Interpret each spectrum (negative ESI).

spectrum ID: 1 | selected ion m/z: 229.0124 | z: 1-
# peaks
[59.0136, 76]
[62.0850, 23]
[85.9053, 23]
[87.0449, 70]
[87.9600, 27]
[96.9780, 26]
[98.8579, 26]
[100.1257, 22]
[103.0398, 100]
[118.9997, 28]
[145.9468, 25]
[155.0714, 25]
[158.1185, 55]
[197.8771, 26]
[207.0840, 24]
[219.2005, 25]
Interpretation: Ion formula C5H10O8P-; adduct and structure open. A better scan would help confirm this. Much of the strong signal is not assigned to this ion. Retention time: 6.3 min. Collision energy 30.

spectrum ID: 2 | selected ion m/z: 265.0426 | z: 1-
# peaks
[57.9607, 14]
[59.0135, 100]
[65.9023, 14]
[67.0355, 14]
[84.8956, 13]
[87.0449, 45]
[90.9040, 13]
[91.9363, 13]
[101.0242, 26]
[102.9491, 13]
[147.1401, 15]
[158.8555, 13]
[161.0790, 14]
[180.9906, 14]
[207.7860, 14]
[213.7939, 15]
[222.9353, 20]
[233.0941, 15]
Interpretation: Reads as inorganic or metal-containing ion. A better scan would help confirm this. Confidence 0.78. Retention time: 6.3 min. Collision energy 20.

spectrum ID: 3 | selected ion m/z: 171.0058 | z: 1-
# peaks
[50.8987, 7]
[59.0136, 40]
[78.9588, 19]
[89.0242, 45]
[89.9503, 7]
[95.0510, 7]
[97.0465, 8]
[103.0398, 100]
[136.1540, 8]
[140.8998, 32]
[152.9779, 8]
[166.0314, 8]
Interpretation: Not annotated. Retention time: 6.3 min. Collision energy 25.

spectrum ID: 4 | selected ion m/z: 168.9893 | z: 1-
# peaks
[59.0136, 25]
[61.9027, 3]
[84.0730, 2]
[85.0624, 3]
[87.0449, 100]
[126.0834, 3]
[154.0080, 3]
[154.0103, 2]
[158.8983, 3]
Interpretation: Unknown. Retention time: 6.3 min. Collision energy 25.

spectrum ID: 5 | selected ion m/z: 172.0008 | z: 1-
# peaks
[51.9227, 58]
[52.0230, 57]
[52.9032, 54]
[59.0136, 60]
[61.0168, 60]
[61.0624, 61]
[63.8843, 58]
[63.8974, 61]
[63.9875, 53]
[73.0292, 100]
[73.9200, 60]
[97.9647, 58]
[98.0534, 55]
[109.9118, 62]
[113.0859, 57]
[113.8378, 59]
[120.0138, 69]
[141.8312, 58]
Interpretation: Reads as inorganic or metal-containing ion. A better scan would help confirm this. Confidence 0.78. Retention time: 6.3 min. Collision energy 25.

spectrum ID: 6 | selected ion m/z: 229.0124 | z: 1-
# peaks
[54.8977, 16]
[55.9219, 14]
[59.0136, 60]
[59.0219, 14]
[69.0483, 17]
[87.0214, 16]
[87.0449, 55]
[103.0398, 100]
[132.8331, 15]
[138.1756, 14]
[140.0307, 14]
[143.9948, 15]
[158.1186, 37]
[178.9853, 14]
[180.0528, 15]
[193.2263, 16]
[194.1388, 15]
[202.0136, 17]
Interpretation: Ion formula C5H10O8P-; adduct and structure open. A better scan would help confirm this. Retention time: 6.4 min. Collision energy 30.

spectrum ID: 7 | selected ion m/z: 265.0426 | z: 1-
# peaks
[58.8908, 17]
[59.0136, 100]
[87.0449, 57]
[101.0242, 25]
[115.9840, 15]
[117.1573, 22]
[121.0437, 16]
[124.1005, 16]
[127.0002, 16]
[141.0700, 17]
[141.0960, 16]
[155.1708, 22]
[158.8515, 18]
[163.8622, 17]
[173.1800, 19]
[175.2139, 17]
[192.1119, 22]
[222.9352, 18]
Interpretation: Reads as inorganic or metal-containing ion. A better scan would help confirm this. Confidence 0.78. Retention time: 6.4 min. Collision energy 20.

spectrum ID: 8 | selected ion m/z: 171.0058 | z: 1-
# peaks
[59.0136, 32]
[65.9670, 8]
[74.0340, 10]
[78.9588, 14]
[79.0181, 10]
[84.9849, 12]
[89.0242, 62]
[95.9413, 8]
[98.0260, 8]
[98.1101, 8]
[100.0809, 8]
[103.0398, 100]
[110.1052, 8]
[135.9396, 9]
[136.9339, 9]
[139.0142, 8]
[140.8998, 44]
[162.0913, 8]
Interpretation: No confident match or formula. Retention time: 6.4 min. Collision energy 25.

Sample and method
Instrument: Thermo Scientific Orbitrap Fusion
Run type: blank
Project: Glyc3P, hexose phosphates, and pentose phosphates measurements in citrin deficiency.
